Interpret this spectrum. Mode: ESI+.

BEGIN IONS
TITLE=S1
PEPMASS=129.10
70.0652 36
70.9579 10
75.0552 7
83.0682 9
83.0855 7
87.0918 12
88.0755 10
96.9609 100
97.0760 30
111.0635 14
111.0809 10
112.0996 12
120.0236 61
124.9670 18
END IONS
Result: Formula: undetermined. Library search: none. Retention 1158 s.

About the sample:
Source given for the study: environmental samples
Acquired on: LTQ Orbitrap Velos Pro
Preparation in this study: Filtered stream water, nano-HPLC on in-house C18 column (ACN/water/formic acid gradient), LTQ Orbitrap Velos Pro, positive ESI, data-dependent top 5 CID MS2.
Setting: East Elk stream
Health: hydraulic fracturing unimpacted
Material: stream water
Microcosm type: abiotic
Treatment: DBNPA biocide
Time: day 14
Project: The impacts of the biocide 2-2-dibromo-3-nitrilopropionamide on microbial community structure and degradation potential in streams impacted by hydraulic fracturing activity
